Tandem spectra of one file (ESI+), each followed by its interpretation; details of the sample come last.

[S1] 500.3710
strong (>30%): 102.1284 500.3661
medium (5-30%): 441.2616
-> Low-mass fragments fit 102.1284 C6H16N+. Tentative formulas, best first: C31H50NO4+ (score 0.11, explains 38%). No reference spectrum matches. It comes off at 72 s.

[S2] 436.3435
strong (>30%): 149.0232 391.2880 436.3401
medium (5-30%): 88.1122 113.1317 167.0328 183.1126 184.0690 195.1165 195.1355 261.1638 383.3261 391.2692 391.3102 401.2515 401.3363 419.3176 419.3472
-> Ion C26H46NO4+, likely [M+NH4]+ of C26H42O4; structure open. Likely class: Benzene and substituted derivatives. This scan alone may not settle the call. It comes off at 203 s.
Peak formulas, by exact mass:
  113.1317 C8H17+
  149.0232 C8H5O3+
  167.0328 C8H7O4+
  195.1165 C15H15+
  391.2880 C24H39O4+ (loss of C2H7N)
  419.3176 C26H43O4+ (loss of NH3)
  436.3401 precursor

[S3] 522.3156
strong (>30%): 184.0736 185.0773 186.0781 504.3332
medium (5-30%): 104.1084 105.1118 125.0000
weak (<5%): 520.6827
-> Ion C25H49NO8P+, likely [M+H]+ of C25H48NO8P; structure open. It comes off at 76 s.

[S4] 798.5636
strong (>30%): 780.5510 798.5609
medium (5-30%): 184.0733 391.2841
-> Ion C44H81NO9P+, likely [M+H]+ of C44H80NO9P; structure open. Likely class: Glycerophospholipids. It comes off at 241 s.
Peak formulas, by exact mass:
  184.0733 C5H15NO4P+
  391.2841 C24H39O4+
  780.5510 C44H79NO8P+ (loss of H2O)
  798.5609 precursor

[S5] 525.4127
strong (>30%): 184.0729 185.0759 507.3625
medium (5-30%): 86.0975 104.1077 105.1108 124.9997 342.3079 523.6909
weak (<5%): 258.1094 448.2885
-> Low-mass fragments fit 104.1077 C5H14NO+, 86.0975 C5H12N+. Commonly read as 104.1077 (choline), though other structures fit. No formula scored well. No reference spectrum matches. It comes off at 139 s.

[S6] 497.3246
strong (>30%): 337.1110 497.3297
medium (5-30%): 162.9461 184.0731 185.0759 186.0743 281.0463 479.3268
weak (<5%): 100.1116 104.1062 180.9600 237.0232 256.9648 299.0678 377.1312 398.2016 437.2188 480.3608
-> Low-mass fragments fit 104.1062 C5H14NO+, 100.1116 C6H14N+. No formula scored well. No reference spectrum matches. It comes off at 69 s.

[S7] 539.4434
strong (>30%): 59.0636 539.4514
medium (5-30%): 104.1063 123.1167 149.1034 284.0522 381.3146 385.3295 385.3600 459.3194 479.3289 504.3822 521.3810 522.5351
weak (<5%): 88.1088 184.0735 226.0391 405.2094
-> Low-mass fragments fit 123.1167 C9H15+, 104.1063 C5H14NO+. No formula scored well. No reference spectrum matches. It comes off at 214 s.

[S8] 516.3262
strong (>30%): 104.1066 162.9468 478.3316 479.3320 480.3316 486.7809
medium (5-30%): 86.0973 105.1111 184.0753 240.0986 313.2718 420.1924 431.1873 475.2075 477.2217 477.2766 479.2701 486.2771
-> Low-mass fragments fit 104.1066 C5H14NO+, 86.0973 C5H12N+. Commonly read as 104.1066 (choline), though other structures fit. No formula scored well. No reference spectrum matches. It comes off at 96 s.

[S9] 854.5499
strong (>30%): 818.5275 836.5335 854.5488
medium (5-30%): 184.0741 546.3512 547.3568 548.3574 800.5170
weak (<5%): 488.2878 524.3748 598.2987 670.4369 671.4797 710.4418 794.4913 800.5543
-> Neutral losses: 2 H2O to 818.5275, 3 H2O to 800.5170. No formula scored well. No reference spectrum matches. It comes off at 131 s.

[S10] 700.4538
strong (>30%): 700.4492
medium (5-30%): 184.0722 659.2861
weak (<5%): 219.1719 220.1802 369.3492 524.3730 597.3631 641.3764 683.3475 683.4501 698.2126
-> Tentative composition C35H68NNaO9P+. This ion alone may not settle the call. It comes off at 174 s.
Peak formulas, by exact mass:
  219.1719 C13H24NaO+
  641.3764 C32H59NaO9P+ (loss of C3H9N)
  700.4492 precursor

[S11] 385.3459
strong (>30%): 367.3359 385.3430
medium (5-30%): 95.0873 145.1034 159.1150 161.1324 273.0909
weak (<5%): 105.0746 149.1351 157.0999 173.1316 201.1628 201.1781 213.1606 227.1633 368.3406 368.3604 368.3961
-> Neutral losses: H2O to 367.3359. Low-mass fragments fit 161.1324 C12H17+. No formula scored well. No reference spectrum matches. It comes off at 232 s.

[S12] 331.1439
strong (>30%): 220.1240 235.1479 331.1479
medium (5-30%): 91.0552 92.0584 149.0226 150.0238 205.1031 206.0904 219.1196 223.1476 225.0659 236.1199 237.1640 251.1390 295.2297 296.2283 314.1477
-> Low-mass fragments fit 91.0552 C7H7+. Tentative formulas, best first: C18H20FN2O3+ (score 0.21, explains 69%). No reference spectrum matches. It comes off at 145 s.

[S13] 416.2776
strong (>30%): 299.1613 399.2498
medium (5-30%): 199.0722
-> Tentative composition C18H43NO7P+. This ion alone may not settle the call. It comes off at 74 s.
Peak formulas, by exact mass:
  199.0722 C6H16O5P+
  299.1613 C12H28O6P+
  399.2498 C18H40O7P+ (loss of NH3)

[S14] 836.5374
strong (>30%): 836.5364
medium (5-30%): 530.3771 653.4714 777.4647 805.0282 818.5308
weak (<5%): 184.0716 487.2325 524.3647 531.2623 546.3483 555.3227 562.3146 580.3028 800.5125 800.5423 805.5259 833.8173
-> A weak lead: PC 36:4;O2, C44H80NO10P, [M+Na]+. It comes off at 133 s.
Peak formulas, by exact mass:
  555.3227 C24H53NaO10P+
  580.3028 C28H48NNaO8P+
  777.4647 C41H71NaO10P+ (loss of C3H9N)
  818.5308 C44H78NNaO9P+ (loss of H2O)
  836.5364 precursor

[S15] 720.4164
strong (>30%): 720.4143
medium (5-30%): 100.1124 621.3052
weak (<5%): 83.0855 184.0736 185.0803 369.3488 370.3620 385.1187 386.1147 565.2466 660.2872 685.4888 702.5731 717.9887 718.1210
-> Low-mass fragments fit 100.1124 C6H14N+, 83.0855 C6H11+. No formula scored well. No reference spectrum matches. It comes off at 283 s.

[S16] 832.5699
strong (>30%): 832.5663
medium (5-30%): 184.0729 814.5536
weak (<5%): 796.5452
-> Ion C44H83NO11P+, likely [M+H]+ of C44H82NO11P; structure open. Likely class: Glycerophospholipids. This scan alone may not settle the call. It comes off at 177 s.
Peak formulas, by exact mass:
  184.0729 C5H15NO4P+
  796.5452 C44H79NO9P+ (loss of 2 H2O)
  814.5536 C44H81NO10P+ (loss of H2O)
  832.5663 precursor
Candidates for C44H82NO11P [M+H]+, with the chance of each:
  p-isopgf2-pc, CCCCCCCCCCCCCCCC(=O)OCC(COP(=O)([O-])OCC[N+](C)(C)C)OC(=O)CCCC=CCC1C(O)CC(O)C1C=CC(O)CCCCC 14%
  CCCCCCCCCCCCCCCC(=O)OC(COC(=O)CCCC=CCC1C(O)CC(O)C1C=CC(O)CCCCC)COP(=O)([O-])OCC[N+](C)(C)C 9%
  none of these 77%

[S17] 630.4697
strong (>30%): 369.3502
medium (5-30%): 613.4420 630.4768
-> Neutral losses: NH3 to 613.4420. Tentative formulas, best first: C36H65NNaO6+ (score 0.08, explains 77%). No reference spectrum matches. It comes off at 248 s.

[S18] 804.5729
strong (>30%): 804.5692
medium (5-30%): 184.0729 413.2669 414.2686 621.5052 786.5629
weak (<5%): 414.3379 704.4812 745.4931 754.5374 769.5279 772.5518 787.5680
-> Neutral losses: H2O to 786.5629, CH4O to 772.5518. No formula scored well. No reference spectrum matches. It comes off at 241 s.

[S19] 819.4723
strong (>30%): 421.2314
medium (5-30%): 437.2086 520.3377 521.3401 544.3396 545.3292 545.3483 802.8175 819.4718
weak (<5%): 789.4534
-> Tentatively Tri(butoxyethyl)phosphate, CCCCOCCOP(=O)(OCCOCCCC)OCCOCCCC (C18H39O7P, [2M+Na]+). This ion alone may not settle the call. It comes off at 76 s.
Peak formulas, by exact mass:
  521.3401 C23H55O8P2+
  545.3483 C25H54O10P+
  819.4718 precursor

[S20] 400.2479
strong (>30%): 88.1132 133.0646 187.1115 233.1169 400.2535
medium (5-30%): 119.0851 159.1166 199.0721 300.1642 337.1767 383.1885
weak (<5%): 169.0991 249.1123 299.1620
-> Tentative formulas, best first: C24H34NO4+ (score 0.73, explains 77%). Assuming C24H34NO4+: main product ions: 299.1620 C19H23O3+, 249.1123 C14H17O4+, 233.1169 C14H17O3+, 187.1115 C13H15O+, 159.1166 C12H15+, 133.0646 C9H9O+, 119.0851 C9H11+, 88.1132 C5H14N+. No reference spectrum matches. It comes off at 65 s.

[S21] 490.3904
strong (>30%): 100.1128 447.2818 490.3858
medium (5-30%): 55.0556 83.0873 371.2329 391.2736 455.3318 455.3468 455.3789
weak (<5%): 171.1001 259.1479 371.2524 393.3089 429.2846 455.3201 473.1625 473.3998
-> Composition C30H52NO4+; not identified further. This scan alone may not settle the call. It comes off at 178 s.

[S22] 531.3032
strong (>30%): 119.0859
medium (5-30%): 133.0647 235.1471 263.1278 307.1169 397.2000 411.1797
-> Low-mass fragments fit 119.0859 C9H11+. Tentative formulas, best first: C29H43N2O7+ (score 0.08, explains 90%). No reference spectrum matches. It comes off at 179 s.

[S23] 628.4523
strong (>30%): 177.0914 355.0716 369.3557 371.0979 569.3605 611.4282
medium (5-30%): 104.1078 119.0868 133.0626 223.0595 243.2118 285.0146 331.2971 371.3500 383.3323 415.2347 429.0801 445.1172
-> Neutral losses: NH3 to 611.4282. Low-mass fragments fit 119.0868 C9H11+, 104.1078 C5H14NO+. No formula scored well. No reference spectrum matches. It comes off at 255 s.

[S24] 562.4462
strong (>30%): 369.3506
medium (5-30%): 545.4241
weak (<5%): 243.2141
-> Tentative composition C34H60NO5+. Likely class: Steroids and steroid derivatives. It comes off at 255 s.
Peak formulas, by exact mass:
  369.3506 C27H45+
  545.4241 C34H57O5+ (loss of NH3)
Candidates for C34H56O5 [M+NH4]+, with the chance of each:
  COCCOC(=O)CCC(=O)OC1CCC2(C)C(=CCC3C2CCC2(C)C(C(C)CCCC(C)C)CCC32)C1 17%
  CC(C)CCCC(C)C1CCC2C3CC=C4CC(OC(=O)OCC5(C)OOC5(C)C)CCC4(C)C3CCC12C 15%
  none of these 68%

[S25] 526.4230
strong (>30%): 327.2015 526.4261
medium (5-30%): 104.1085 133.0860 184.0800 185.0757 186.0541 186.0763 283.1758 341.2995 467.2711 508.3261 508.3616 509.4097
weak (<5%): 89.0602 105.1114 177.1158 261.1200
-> Tentative composition C34H56NO3+. It comes off at 110 s.

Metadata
Source: Rattus norvegicus
Material: plasma
Genotype: high capacity runner
Feeding state: Fed
Treatment: caloric restriction 40%
Time: 52 weeks of diet
Method: reversed phase LC-QTOF
Dataset: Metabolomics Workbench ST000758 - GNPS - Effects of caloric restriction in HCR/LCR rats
